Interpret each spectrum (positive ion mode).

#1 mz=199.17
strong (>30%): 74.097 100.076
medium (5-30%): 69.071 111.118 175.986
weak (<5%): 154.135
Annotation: Fragments with one fitting formula: 111.118 C8H15+. No formula scored well. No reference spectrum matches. It comes off at 18.3 min.

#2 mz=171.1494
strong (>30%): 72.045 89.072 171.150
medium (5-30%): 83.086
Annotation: Fragments with one fitting formula: 89.072 C3H9N2O+, 83.086 C6H11+. No formula scored well. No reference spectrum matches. It comes off at 18.3 min.

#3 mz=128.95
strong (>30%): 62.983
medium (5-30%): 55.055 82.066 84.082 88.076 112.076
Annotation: No formula scored well. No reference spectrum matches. It comes off at 18.4 min.

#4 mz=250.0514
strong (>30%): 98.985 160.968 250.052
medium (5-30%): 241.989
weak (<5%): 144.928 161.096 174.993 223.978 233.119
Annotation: Reads as inorganic or metal-containing ion. (p = 0.80). It comes off at 18.4 min.

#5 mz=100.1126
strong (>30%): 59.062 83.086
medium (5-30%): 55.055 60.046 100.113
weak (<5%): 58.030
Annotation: Fragments with one fitting formula: 83.086 C6H11+. No formula scored well. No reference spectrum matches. It comes off at 18.4 min.

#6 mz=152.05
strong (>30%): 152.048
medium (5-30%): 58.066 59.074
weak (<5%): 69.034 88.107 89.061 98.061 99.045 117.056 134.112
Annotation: Fragments with one fitting formula: 89.061 C4H9O2+. No formula scored well. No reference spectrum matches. It comes off at 18.4 min.

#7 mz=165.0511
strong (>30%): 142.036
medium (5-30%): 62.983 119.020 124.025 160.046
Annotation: Probably not a sample metabolite as such: magnesium adduct ion, MgC6H9N2O2+. (p = 0.94). It comes off at 18.5 min.

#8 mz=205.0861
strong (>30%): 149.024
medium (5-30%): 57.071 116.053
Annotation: No formula scored well. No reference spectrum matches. It comes off at 18.5 min.

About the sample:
Source: Sphingomonas_sp
Mass spectrometer: Q Exactive
Preparation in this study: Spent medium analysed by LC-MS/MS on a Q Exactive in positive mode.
Run details: treatment: bacterial isolate incubation in plant exudates; material: spent medium; method: Q Exactive, positive mode, LC-MS/MS; strain: URHD0057
Study: Avena isolates exudates uptake
